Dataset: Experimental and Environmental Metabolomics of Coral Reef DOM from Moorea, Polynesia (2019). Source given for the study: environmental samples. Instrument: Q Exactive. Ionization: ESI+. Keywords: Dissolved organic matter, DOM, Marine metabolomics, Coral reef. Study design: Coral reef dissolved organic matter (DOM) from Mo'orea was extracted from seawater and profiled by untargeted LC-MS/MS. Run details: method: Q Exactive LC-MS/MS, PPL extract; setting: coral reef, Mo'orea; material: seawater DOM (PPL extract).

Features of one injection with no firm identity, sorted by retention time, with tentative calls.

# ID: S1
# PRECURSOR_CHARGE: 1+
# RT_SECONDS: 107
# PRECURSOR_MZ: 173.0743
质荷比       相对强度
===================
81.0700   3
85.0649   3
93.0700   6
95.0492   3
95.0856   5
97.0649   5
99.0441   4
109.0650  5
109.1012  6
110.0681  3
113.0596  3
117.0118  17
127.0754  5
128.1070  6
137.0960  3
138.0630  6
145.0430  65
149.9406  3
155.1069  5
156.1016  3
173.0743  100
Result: C7H13N2OS+; most likely C7H12N2OS as [M+H]+. No structure assigned. (p = 0.75).
Annotated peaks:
173.0743: C7H13N2OS+ precursor
145.0430: C5H9N2OS+ (C2H4 lost)
117.0118: C3H5N2OS+ (C4H8 lost)
109.0650: C7H9O+ (H4N2S lost)
97.0649: C6H9O+ (CH4N2S lost)
95.0856: C7H11+ (H2N2OS lost)
95.0492: C6H7O+ (CH6N2S lost)
93.0700: C7H9+ (H4N2OS lost)
85.0649: C5H9O+ (C2H4N2S lost)
81.0700: C6H9+ (CH4N2OS lost)

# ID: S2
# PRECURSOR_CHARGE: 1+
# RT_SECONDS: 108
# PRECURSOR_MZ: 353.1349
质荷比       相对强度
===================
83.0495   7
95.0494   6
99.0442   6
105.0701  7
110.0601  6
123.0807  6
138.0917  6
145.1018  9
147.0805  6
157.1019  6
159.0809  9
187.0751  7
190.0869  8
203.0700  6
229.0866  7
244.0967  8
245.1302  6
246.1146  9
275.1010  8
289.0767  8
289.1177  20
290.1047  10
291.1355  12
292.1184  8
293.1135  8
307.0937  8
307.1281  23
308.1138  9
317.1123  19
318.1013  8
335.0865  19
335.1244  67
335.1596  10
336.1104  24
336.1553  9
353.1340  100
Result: Best ion formula, uncertain: C16H21N2O7+. (p = 0.60).
Annotated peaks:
353.1340: C16H21N2O7+ precursor
335.1244: C16H19N2O6+ (H2O lost)
317.1123: C16H17N2O5+ (2 H2O lost)
308.1138: C15H18NO6+ (CH3NO lost)
307.1281: C15H19N2O5+ (CH2O2 lost)
293.1135: C14H17N2O5+ (C2H4O2 lost)
292.1184: C15H18NO5+ (CH3NO2 lost)
289.1177: C15H17N2O4+ (CH2O2 + H2O lost)
275.1010: C11H17NO7+•
244.0967: C14H14NO3+ (C2H7NO4 lost)
229.0866: C14H13O3+ (C2H8N2O4 lost)
203.0700: C12H11O3+ (C4H10N2O4 lost)
190.0869: C11H12NO2+ (C5H9NO5 lost)
187.0751: C12H11O2+ (C4H10N2O5 lost)
159.0809: C11H11O+ (C5H10N2O6 lost)
157.1019: C12H13+ (C4H8N2O7 lost)
147.0805: C10H11O+
145.1018: C11H13+
138.0917: C8H12NO+
123.0807: C8H11O+
110.0601: C6H8NO+
105.0701: C8H9+
99.0442: C5H7O2+
95.0494: C6H7O+
83.0495: C5H7O+

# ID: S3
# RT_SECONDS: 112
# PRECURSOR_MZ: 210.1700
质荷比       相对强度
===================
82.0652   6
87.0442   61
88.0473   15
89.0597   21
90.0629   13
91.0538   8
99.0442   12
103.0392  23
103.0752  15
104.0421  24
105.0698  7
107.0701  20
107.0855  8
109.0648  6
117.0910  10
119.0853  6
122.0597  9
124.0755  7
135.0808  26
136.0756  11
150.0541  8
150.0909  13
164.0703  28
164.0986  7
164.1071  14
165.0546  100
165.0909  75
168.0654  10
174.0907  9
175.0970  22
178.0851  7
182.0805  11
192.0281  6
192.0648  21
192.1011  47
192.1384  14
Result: Best ion formula, uncertain: C9H24NO4+. The call may need more than this one scan.

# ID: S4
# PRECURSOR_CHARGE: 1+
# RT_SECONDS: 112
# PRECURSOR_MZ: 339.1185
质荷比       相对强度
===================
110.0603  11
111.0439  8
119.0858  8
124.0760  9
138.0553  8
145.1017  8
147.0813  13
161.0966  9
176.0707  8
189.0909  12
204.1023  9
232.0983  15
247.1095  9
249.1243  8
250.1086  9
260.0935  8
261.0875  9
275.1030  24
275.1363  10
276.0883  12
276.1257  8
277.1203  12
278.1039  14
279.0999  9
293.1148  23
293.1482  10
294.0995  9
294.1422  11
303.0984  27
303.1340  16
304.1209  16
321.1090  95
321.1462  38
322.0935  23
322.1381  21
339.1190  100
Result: The ion is C15H19N2O7+. A better scan would help confirm this.

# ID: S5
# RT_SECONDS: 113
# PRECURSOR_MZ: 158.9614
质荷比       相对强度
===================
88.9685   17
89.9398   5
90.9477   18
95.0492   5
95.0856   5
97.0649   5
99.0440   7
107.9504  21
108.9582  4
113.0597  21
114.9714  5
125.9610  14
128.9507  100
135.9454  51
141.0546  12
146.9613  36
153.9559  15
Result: Likely inorganic or metal-containing ion. (p = 0.80)

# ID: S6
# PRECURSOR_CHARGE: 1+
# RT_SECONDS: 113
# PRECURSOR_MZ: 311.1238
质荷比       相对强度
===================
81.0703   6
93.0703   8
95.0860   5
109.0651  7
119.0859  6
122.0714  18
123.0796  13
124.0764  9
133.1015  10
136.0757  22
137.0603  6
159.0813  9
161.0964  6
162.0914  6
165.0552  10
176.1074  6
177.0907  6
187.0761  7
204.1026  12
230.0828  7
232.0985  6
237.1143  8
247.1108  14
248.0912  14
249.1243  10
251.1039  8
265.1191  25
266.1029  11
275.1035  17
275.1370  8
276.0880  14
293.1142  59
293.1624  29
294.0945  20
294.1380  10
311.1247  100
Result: C14H19N2O6+; most likely C14H18N2O6 as [M+H]+. No structure assigned. (p = 0.72).
Annotated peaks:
311.1247: C14H19N2O6+ precursor
293.1142: C14H17N2O5+ (H2O lost)
275.1035: C14H15N2O4+ (2 H2O lost)
266.1029: C13H16NO5+ (CH3NO lost)
265.1191: C13H17N2O4+ (CH2O2 lost)
249.1243: C13H17N2O3+ (CH2O3 lost)
248.0912: C13H14NO4+ (CH5NO2 lost)
204.1026: C12H14NO2+ (C2H5NO4 lost)
187.0761: C12H11O2+ (C2H8N2O4 lost)
177.0907: C11H13O2+ (C3H6N2O4 lost)
176.1074: C11H14NO+ (C3H5NO5 lost)
165.0552: C9H9O3+ (C5H10N2O3 lost)
162.0914: C10H12NO+ (C4H7NO5 lost)
161.0964: C11H13O+ (C3H6N2O5 lost)
159.0813: C11H11O+ (C3H8N2O5 lost)
137.0603: C8H9O2+ (C6H10N2O4 lost)
136.0757: C8H10NO+ (C6H9NO5 lost)
133.1015: C10H13+ (C4H6N2O6 lost)
124.0764: C7H10NO+ (C7H9NO5 lost)
123.0796: C8H11O+ (C6H8N2O5 lost)
119.0859: C9H11+ (C5H8N2O6 lost)
109.0651: C7H9O+
95.0860: C7H11+
93.0703: C7H9+
81.0703: C6H9+

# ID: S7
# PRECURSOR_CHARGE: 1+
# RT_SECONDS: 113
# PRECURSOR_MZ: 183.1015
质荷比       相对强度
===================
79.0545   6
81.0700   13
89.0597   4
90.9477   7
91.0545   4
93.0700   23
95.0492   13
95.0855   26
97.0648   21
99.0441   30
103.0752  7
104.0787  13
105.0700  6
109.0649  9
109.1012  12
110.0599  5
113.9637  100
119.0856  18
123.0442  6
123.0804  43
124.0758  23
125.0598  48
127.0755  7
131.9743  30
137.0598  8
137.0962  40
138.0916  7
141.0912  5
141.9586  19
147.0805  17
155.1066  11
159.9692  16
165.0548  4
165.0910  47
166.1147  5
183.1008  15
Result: C10H15O3+; most likely C10H14O3 as [M+H]+. No structure assigned. (p = 0.82).
Annotated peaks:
183.1008: C10H15O3+ precursor
165.0910: C10H13O2+ (H2O lost)
155.1066: C9H15O2+ (CO lost)
147.0805: C10H11O+ (2 H2O lost)
141.0912: C8H13O2+ (C2H2O lost)
137.0962: C9H13O+ (CH2O2 lost)
137.0598: C8H9O2+ (C2H6O lost)
127.0755: C7H11O2+ (C3H4O lost)
125.0598: C7H9O2+ (C3H6O lost)
123.0804: C8H11O+ (C2H4O2 lost)
123.0442: C7H7O2+ (C3H8O lost)
119.0856: C9H11+ (CH2O2 + H2O lost)
109.1012: C8H13+ (C2H2O3 lost)
109.0649: C7H9O+ (C3H6O2 lost)
105.0700: C8H9+ (C2H6O3 lost)
103.0752: C5H11O2+ (C5H4O lost)
99.0441: C5H7O2+ (C5H8O lost)
97.0648: C6H9O+ (C4H6O2 lost)
95.0855: C7H11+ (C3H4O3 lost)
95.0492: C6H7O+ (C4H8O2 lost)
93.0700: C7H9+ (C3H6O3 lost)
91.0545: C7H7+ (C3H8O3 lost)
89.0597: C4H9O2+ (C6H6O lost)
81.0700: C6H9+ (C4H6O3 lost)
79.0545: C6H7+ (C4H8O3 lost)

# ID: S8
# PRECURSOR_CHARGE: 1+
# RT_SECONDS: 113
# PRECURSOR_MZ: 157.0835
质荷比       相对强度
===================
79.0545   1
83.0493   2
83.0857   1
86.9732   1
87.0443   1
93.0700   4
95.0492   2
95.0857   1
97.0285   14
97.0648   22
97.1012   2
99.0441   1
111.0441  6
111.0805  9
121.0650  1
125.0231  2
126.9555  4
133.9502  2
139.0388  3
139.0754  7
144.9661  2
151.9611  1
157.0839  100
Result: The ion is C6H14NaO3+. Another ion of the same compound would help confirm this.

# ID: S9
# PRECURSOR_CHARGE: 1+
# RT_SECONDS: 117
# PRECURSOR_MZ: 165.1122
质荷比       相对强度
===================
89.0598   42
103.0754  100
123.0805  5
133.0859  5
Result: Likely Triethylene glycol monomethyl ether, COCCOCCOCCO (C7H16O4, [M+H]+). Likely class: Organooxygen compounds. (p = 0.73).
Annotated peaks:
133.0859: C6H13O3+ (CH4O lost)
103.0754: C5H11O2+ (C2H6O2 lost)
89.0598: C4H9O2+ (C3H8O2 lost)
Ranked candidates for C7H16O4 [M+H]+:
Triethylene glycol monomethyl ether, COCCOCCOCCO: 0.73
other: 0.27

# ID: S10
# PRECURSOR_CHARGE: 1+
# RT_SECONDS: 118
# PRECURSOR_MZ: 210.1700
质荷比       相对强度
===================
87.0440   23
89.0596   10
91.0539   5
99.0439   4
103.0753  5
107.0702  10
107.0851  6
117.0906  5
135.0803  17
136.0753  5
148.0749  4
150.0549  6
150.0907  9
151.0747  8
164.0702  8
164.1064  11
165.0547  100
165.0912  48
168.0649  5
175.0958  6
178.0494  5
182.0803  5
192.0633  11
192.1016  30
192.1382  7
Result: Best ion formula, uncertain: C9H24NO4+. The call may need more than this one scan.

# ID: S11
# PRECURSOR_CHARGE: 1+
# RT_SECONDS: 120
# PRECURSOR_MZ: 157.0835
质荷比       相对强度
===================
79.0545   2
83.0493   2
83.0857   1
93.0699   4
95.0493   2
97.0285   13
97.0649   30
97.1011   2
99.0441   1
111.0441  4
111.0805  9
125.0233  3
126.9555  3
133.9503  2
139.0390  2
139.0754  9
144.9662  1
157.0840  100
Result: The ion is C6H14NaO3+. Another ion of the same compound would help confirm this.

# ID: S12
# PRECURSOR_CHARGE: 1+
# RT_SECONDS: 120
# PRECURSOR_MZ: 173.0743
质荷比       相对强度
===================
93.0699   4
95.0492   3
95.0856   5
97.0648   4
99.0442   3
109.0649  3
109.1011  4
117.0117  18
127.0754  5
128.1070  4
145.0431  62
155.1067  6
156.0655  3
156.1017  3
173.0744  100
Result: C7H13N2OS+; most likely C7H12N2OS as [M+H]+. No structure assigned. (p = 0.76).
Annotated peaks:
173.0744: C7H13N2OS+ precursor
145.0431: C5H9N2OS+ (C2H4 lost)
117.0117: C3H5N2OS+ (C4H8 lost)
109.0649: C7H9O+ (H4N2S lost)
97.0648: C6H9O+ (CH4N2S lost)
95.0856: C7H11+ (H2N2OS lost)
95.0492: C6H7O+ (CH6N2S lost)
93.0699: C7H9+ (H4N2OS lost)

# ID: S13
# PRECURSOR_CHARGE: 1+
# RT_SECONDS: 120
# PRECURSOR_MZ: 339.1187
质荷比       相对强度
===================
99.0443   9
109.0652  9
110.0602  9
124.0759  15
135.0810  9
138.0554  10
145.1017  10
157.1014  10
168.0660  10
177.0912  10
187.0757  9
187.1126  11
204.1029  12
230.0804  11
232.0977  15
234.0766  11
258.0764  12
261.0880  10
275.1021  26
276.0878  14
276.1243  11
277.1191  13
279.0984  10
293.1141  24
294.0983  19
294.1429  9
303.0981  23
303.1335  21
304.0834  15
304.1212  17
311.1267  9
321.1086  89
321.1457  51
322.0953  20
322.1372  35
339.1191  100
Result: C15H19N2O7+; most likely C15H18N2O7 as [M+H]+. No structure assigned. (p = 0.82).
Annotated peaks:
339.1191: C15H19N2O7+ precursor
321.1086: C15H17N2O6+ (H2O lost)
303.0981: C15H15N2O5+ (2 H2O lost)
294.0983: C14H16NO6+ (CH3NO lost)
293.1141: C14H17N2O5+ (CH2O2 lost)
279.0984: C13H15N2O5+ (C2H4O2 lost)
277.1191: C14H17N2O4+ (CH2O3 lost)
275.1021: C14H15N2O4+ (CH2O2 + H2O lost)
261.0880: C13H13N2O4+ (C2H6O3 lost)
258.0764: C14H12NO4+ (CH7NO3 lost)
234.0766: C12H12NO4+ (C3H7NO3 lost)
232.0977: C13H14NO3+ (C2H5NO4 lost)
230.0804: C13H12NO3+ (C2H7NO4 lost)
204.1029: C12H14NO2+ (C3H5NO5 lost)
187.1126: C13H15O+ (C2H4N2O6 lost)
187.0757: C12H11O2+ (C3H8N2O5 lost)
177.0912: C11H13O2+ (C4H6N2O5 lost)
168.0660: C8H10NO3+ (C7H9NO4 lost)
157.1014: C12H13+ (C3H6N2O7 lost)
145.1017: C11H13+ (C4H6N2O7 lost)
138.0554: C7H8NO2+
135.0810: C9H11O+
124.0759: C7H10NO+
110.0602: C6H8NO+
109.0652: C7H9O+
99.0443: C5H7O2+

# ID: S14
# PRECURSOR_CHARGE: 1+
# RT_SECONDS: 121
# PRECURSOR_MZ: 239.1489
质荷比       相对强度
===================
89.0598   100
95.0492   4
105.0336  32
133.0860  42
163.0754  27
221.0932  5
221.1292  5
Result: [M+H]+ of C10H22O6; best candidate, uncertain: pentaethylene glycol, OCCOCCOCCOCCOCCO. Likely class: Organooxygen compounds. (p = 0.62).
Annotated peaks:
133.0860: C6H13O3+ (C4H10O3 lost)
105.0336: C7H5O+ (C3H18O5 lost)
95.0492: C6H7O+ (C4H16O5 lost)
89.0598: C4H9O2+ (C6H14O4 lost)
Ranked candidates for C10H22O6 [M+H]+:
pentaethylene glycol, OCCOCCOCCOCCOCCO: 0.62
other: 0.38

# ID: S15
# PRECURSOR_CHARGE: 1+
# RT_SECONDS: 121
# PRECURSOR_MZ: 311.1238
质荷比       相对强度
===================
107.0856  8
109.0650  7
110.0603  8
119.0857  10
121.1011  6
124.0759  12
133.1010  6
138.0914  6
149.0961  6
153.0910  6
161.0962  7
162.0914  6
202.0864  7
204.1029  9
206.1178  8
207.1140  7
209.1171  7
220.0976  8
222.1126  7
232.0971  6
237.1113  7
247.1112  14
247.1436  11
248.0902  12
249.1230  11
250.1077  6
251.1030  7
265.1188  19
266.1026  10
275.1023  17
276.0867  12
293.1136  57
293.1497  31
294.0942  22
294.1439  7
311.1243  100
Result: C14H19N2O6+; most likely C14H18N2O6 as [M+H]+. No structure assigned. (p = 0.84).
Annotated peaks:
311.1243: C14H19N2O6+ precursor
293.1136: C14H17N2O5+ (H2O lost)
276.0867: C14H14NO5+ (H2O + NH3 lost)
275.1023: C14H15N2O4+ (2 H2O lost)
266.1026: C13H16NO5+ (CH3NO lost)
265.1188: C13H17N2O4+ (CH2O2 lost)
251.1030: C12H15N2O4+ (C2H4O2 lost)
250.1077: C13H16NO4+ (CH3NO2 lost)
249.1230: C13H17N2O3+ (CH2O3 lost)
237.1113: C13H17O4+ (CH2N2O2 lost)
232.0971: C13H14NO3+ (CH5NO3 lost)
222.1126: C12H16NO3+ (C2H3NO3 lost)
220.0976: C12H14NO3+ (C2H5NO3 lost)
209.1171: C12H17O3+ (C2H2N2O3 lost)
206.1178: C12H16NO2+ (C2H3NO4 lost)
204.1029: C12H14NO2+ (C2H5NO4 lost)
202.0864: C12H12NO2+ (C2H7NO4 lost)
162.0914: C10H12NO+ (C4H7NO5 lost)
161.0962: C11H13O+ (C3H6N2O5 lost)
153.0910: C9H13O2+ (C5H6N2O4 lost)
149.0961: C10H13O+ (C4H6N2O5 lost)
138.0914: C8H12NO+ (C6H7NO5 lost)
133.1010: C10H13+ (C4H6N2O6 lost)
124.0759: C7H10NO+ (C7H9NO5 lost)
121.1011: C9H13+ (C5H6N2O6 lost)
119.0857: C9H11+ (C5H8N2O6 lost)
110.0603: C6H8NO+
109.0650: C7H9O+
107.0856: C8H11+
